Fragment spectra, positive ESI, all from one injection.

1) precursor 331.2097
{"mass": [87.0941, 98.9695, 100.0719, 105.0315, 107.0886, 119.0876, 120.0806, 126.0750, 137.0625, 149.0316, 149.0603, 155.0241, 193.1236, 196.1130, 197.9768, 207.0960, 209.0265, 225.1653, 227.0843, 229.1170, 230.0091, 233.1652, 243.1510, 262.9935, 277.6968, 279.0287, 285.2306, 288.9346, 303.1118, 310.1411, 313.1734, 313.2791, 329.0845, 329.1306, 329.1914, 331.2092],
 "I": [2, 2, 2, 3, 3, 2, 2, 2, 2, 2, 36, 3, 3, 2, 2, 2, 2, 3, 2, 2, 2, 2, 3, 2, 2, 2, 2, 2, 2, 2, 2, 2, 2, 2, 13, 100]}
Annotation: Formula: undetermined. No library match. Eluted at 3.2 min.

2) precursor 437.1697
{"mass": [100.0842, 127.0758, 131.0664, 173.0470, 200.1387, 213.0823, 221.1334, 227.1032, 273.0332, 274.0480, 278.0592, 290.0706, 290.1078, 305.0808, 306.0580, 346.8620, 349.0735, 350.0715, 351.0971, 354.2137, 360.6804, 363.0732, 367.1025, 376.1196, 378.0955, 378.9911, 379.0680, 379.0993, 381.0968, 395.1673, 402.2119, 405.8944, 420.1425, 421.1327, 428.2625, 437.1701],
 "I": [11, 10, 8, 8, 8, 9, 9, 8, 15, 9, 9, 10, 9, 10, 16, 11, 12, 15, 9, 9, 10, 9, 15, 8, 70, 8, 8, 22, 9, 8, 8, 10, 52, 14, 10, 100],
 "annotation": ["", "C7H11O2+", "", "", "", "", "C17H17+", "C10H15N2O4+", "", "", "", "", "", "C19H13O4+", "", "", "C20H13O6+ loss of C4H12N2", "", "C19H15N2O5+ loss of C5H10O", "", "", "", "", "C22H18NO5+ loss of C2H7NO", "C21H16NO6+ loss of C3H9N", "", "", "", "", "", "", "", "C24H22NO6+ loss of NH3", "", "", "precursor"]}
Annotation: Tentative composition C24H25N2O6+. This scan alone may not settle the call. Eluted at 3.2 min.

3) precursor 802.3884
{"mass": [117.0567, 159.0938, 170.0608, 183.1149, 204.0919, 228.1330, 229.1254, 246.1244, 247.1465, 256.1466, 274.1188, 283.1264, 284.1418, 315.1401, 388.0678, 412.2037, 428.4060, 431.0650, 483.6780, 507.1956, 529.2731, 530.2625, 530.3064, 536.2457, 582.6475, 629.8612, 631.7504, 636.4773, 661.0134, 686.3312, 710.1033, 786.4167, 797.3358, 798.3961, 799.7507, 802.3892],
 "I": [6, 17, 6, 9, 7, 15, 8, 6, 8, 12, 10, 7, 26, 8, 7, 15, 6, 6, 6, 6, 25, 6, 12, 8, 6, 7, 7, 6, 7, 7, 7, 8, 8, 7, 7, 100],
 "annotation": ["", "", "C11H8NO+", "", "", "", "", "C13H16N3O2+", "C19H19+", "", "C14H16N3O3+", "", "", "", "", "", "", "", "", "", "", "", "", "", "", "", "", "", "", "", "", "", "", "", "", "precursor"]}
Annotation: C40H52N9O9+; most likely C40H51N9O9 as [M+H]+. No structure assigned. This scan alone may not settle the call. Eluted at 3.5 min.
Ranked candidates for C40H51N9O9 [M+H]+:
0.14 CC(C)C(NC(=O)C(CCC(N)=O)NC(=O)C(Cc1c[nH]c2ccccc12)NC(=O)C1CCCN1C(=O)C(Cc1c[nH]c2ccccc12)NC(=O)C(N)CO)C(=O)O (in silico)
0.86 other

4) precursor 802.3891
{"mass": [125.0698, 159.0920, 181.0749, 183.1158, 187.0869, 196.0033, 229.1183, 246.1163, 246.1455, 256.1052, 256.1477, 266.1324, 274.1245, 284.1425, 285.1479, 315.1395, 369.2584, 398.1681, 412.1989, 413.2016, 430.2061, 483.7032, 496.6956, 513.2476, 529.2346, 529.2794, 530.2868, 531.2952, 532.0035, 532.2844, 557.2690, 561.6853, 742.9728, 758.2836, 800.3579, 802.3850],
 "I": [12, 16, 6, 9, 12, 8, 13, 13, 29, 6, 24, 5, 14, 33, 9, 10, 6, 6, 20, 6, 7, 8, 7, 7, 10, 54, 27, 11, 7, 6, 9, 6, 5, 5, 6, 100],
 "annotation": ["", "C10H11N2+", "C12H9N2+", "C14H15+", "C11H11N2O+", "", "", "", "", "", "", "", "", "", "", "", "", "", "", "", "", "", "", "", "", "", "", "", "", "", "", "", "", "", "", "precursor"]}
Annotation: C40H52N9O9+; most likely C40H51N9O9 as [M+H]+. No structure assigned. This scan alone may not settle the call. Eluted at 3.5 min.
Ranked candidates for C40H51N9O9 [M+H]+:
0.14 CC(C)C(NC(=O)C(CCC(N)=O)NC(=O)C(Cc1c[nH]c2ccccc12)NC(=O)C1CCCN1C(=O)C(Cc1c[nH]c2ccccc12)NC(=O)C(N)CO)C(=O)O (in silico)
0.86 other

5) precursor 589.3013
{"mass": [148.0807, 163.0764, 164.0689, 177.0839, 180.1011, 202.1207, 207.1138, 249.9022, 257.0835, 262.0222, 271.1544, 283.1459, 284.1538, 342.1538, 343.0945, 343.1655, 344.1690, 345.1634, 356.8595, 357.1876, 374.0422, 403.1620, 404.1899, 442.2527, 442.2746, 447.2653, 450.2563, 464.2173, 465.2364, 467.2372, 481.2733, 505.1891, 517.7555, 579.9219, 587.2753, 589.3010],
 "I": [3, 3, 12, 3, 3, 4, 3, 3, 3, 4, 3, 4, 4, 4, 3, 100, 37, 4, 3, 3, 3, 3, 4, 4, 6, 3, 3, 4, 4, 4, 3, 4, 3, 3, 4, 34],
 "annotation": ["", "", "", "", "", "", "", "", "", "", "", "", "", "", "", "C19H23N2O4+", "", "", "", "", "", "", "", "C28H32N3O2+", "C30H36NO2+", "", "", "", "C27H33N2O5+", "", "", "", "", "", "", "precursor"]}
Annotation: C33H41N4O6+; most likely C33H40N4O6 as [M+H]+. No structure assigned. Class: Tetrapyrroles and derivatives. Eluted at 3.6 min.
Ranked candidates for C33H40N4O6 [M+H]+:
0.39 C=CC1=C(C)C(CC2=NC(=Cc3[nH]c(CC4NC(=O)C(C)=C4CC)c(C)c3CCC(=O)O)C(CCC(=O)O)=C2C)NC1=O
0.16 C=CC1=C(C)C(=O)NC1CC1=NC(=Cc2[nH]c(CC3NC(=O)C(CC)=C3C)c(C)c2CCC(=O)O)C(CCC(=O)O)=C1C
0.03 C=CC1=C(C)C(=O)NC1Cc1[nH]c(C=C2N=C(CC3NC(=O)C(CC)=C3C)C(C)=C2CCC(=O)O)c(CCC(=O)O)c1C (in silico)
0.42 other

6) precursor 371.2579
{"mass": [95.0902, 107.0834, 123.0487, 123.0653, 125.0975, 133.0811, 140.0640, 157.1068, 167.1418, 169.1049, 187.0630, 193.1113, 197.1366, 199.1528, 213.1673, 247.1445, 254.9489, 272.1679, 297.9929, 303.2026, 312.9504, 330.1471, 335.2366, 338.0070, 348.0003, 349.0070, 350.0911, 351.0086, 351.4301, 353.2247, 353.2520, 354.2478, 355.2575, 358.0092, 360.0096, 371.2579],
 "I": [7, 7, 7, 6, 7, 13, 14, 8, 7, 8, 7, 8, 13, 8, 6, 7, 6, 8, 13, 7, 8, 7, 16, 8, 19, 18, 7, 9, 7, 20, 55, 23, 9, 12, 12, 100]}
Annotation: Tentative composition C24H35O3+. Eluted at 3.6 min.

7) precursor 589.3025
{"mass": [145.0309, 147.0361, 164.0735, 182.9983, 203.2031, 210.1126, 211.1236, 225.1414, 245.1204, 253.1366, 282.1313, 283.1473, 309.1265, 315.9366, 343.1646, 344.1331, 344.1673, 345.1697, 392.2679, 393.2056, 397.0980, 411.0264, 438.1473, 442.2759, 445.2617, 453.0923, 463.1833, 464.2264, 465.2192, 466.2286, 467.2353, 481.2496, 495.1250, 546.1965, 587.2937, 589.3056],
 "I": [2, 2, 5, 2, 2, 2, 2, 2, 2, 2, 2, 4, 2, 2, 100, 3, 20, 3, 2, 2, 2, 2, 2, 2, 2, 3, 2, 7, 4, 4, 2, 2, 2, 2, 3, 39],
 "annotation": ["", "", "", "", "", "", "", "", "", "", "", "", "", "", "C19H23N2O4+", "", "", "", "", "", "", "", "", "", "", "", "", "", "", "", "", "", "", "", "", "precursor"]}
Annotation: Tentatively C=CC1=C(C)C(CC2=NC(=Cc3[nH]c(CC4NC(=O)C(C)=C4CC)c(C)c3CCC(=O)O)C(CCC(=O)O)=C2C)NC1=O (C33H40N4O6, [M+H]+). Class: Tetrapyrroles and derivatives. This scan alone may not settle the call. Eluted at 3.6 min.
Ranked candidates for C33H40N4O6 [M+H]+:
0.52 C=CC1=C(C)C(CC2=NC(=Cc3[nH]c(CC4NC(=O)C(C)=C4CC)c(C)c3CCC(=O)O)C(CCC(=O)O)=C2C)NC1=O
0.48 other

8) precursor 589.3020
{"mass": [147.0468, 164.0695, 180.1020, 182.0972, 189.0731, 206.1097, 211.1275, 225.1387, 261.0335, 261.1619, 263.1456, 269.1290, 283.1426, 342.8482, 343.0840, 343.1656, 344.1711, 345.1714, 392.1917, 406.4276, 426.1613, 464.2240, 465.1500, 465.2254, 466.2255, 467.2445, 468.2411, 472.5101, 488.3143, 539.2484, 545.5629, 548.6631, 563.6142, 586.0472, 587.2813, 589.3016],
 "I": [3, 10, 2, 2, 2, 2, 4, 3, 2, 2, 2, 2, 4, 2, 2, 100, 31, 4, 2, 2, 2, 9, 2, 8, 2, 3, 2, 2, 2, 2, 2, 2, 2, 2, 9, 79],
 "annotation": ["", "", "", "", "", "", "", "", "", "", "", "", "C17H19N2O2+", "", "", "C19H23N2O4+", "", "", "", "", "", "C31H30NO3+", "", "C28H33O6+", "", "", "", "", "", "", "", "", "", "", "", "precursor"]}
Annotation: Tentative composition C33H41N4O6+. Class: Tetrapyrroles and derivatives. Eluted at 3.7 min.
Ranked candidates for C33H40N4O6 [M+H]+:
0.50 C=CC1=C(C)C(CC2=NC(=Cc3[nH]c(CC4NC(=O)C(C)=C4CC)c(C)c3CCC(=O)O)C(CCC(=O)O)=C2C)NC1=O
0.50 other

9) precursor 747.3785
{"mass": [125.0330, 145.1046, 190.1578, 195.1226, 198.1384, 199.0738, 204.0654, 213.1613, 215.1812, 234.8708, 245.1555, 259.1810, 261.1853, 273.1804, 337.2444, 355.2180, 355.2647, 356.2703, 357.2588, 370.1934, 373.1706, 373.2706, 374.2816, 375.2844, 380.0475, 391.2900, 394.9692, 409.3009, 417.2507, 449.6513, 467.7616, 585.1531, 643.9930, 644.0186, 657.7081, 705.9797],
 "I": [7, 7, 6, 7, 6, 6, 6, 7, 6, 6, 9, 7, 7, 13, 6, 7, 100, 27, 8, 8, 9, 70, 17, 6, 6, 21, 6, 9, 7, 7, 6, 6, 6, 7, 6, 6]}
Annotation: C36H59O16+; most likely C36H58O16 as [M+H]+. No structure assigned. Eluted at 3.9 min.

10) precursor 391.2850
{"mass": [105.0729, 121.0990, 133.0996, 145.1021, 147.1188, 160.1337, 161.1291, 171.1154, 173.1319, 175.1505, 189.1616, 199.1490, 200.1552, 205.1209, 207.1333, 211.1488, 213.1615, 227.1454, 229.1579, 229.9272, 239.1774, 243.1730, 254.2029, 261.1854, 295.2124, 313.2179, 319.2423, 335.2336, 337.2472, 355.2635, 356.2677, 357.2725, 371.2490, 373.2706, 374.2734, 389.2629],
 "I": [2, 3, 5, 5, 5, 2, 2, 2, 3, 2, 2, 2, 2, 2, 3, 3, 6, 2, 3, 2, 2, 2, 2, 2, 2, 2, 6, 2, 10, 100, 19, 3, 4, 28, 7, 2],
 "annotation": ["", "", "", "C11H13+", "", "", "", "", "", "", "", "", "", "", "", "", "", "", "", "", "", "", "", "", "", "", "C24H31+ loss of H8O4", "", "", "C24H35O2+ loss of 2 H2O", "", "", "", "", "", ""]}
Annotation: Composition C24H39O4+; not identified further. This scan alone may not settle the call. Eluted at 4.0 min.

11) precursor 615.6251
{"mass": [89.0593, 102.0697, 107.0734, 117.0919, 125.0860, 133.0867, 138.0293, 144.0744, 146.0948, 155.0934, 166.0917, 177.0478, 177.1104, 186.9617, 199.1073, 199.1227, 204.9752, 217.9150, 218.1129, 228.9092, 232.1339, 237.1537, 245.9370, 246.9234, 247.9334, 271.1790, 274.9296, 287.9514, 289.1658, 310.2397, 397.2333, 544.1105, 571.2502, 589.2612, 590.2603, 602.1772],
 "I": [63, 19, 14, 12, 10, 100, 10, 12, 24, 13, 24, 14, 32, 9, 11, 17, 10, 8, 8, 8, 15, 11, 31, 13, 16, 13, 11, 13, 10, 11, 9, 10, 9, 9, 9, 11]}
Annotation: By mass alone: 133.0867 C6H13O3+, 117.0919 C6H13O2+, 89.0593 C4H9O2+. Possible markers: 133.0867 (polyethylene glycol unit), 89.0593 (polyethylene glycol unit). Formula: undetermined. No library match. Eluted at 4.1 min.

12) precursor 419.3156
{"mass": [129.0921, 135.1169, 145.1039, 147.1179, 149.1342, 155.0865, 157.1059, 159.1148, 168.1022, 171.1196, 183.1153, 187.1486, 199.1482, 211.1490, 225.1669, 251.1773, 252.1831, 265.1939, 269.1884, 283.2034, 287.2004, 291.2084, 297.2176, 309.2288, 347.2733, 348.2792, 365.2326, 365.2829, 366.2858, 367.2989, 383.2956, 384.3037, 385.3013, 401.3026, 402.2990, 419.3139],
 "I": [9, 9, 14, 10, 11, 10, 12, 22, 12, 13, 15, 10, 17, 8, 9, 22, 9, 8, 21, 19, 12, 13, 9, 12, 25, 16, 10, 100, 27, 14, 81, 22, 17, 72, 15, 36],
 "annotation": ["C7H13O2+", "C10H15+", "", "C11H15+", "", "C12H11+", "", "", "", "", "", "C14H19+", "C15H19+", "C16H19+", "", "", "", "", "", "", "C19H27O2+", "", "", "", "C26H35+ loss of H8O4", "", "", "C26H37O+ loss of 3 H2O", "", "", "C26H39O2+ loss of 2 H2O", "", "", "C26H41O3+ loss of H2O", "", "precursor"]}
Annotation: Tentative composition C26H43O4+. Eluted at 4.1 min.

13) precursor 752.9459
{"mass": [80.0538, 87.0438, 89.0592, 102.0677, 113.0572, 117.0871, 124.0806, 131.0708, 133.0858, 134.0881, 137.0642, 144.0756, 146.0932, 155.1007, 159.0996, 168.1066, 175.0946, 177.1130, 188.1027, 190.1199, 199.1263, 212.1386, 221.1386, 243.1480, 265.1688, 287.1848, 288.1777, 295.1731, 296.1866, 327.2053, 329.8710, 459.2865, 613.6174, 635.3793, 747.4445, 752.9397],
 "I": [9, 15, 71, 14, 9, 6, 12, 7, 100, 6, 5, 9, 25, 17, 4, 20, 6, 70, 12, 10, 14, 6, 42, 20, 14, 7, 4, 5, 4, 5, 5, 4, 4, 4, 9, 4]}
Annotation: By mass alone: 144.0756 C5H10N3O2+, 89.0592 C4H9O2+, 87.0438 C4H7O2+. Possible markers: 89.0592 (polyethylene glycol unit). Formula: undetermined. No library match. Eluted at 4.2 min.

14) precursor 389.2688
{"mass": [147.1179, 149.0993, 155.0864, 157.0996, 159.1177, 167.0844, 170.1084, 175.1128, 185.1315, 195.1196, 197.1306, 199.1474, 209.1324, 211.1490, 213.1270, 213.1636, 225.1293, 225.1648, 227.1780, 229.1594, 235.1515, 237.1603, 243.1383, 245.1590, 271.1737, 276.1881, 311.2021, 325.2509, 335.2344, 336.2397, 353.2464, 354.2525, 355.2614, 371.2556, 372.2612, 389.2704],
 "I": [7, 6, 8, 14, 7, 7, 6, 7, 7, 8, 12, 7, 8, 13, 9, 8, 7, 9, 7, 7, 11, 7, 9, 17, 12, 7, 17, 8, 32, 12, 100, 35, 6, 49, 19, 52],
 "annotation": ["C11H15+", "", "C12H11+", "", "C12H15+", "C13H11+", "", "C12H15O+", "C14H17+", "", "", "C15H19+", "C16H17+", "C16H19+", "C15H17O+", "C16H21+", "", "C17H21+", "C17H23+", "C16H21O+", "", "", "C16H19O2+", "", "", "", "C21H27O2+ loss of C3H10O2", "C23H33O+ loss of CH2O2 + H2O", "C24H31O+ loss of 3 H2O", "", "C24H33O2+ loss of 2 H2O", "", "", "C24H35O3+ loss of H2O", "", "precursor"]}
Annotation: Tentatively 7-Ketodeoxycholic acid, CC(CCC(=O)O)C1CCC2C3C(=O)CC4CC(O)CCC4(C)C3CC(O)C12C (C24H38O5, [M+H-H2O]+). Class: Steroids and steroid derivatives. Eluted at 4.2 min.
Ranked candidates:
0.69 7-Ketodeoxycholic acid, CC(CCC(=O)O)C1CCC2C3C(=O)CC4CC(O)CCC4(C)C3CC(O)C12C as [M+H-H2O]+
0.04 CC(CCC(=O)O)C1CCC2C3=CCC4CC(O)CCC4(C)C3=CC(O)C21C as [M+H]+
0.27 other

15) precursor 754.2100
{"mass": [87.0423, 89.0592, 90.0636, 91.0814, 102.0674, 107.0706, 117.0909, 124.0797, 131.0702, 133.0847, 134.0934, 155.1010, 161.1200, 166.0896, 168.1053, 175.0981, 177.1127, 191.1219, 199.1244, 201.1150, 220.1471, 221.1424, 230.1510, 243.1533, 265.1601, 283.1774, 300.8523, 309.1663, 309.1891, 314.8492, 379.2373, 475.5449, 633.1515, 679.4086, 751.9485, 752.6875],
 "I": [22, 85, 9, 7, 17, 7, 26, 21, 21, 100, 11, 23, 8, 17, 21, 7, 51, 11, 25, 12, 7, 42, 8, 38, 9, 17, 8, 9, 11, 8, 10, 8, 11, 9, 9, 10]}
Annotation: By mass alone: 107.0706 C4H11O3+, 89.0592 C4H9O2+. Possible markers: 89.0592 (polyethylene glycol unit). Formula: undetermined. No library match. Eluted at 4.2 min.

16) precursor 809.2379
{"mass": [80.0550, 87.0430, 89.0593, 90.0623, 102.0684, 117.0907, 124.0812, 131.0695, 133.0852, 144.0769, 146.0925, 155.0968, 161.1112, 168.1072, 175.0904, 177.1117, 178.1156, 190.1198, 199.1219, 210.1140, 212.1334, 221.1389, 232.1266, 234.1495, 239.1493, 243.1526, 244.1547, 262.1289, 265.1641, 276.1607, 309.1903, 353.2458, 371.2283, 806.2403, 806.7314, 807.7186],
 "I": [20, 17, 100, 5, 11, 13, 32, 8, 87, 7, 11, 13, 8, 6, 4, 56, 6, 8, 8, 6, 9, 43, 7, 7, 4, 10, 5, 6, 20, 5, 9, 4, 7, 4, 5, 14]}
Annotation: By mass alone: 89.0593 C4H9O2+, 87.0430 C4H7O2+. Possible markers: 89.0593 (polyethylene glycol unit). Formula: undetermined. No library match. Eluted at 4.3 min.

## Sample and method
Source: Homo sapiens
Mass spectrometer: impact
Study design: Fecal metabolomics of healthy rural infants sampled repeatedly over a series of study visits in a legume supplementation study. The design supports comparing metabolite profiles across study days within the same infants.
Sample: clinical group: healthy; extract: ethanol-water (9:1); material: feces; method: C18 reverse phase, ESI positive, Maxis Impact HD; time: day 2
Title: Malawi Legume Study
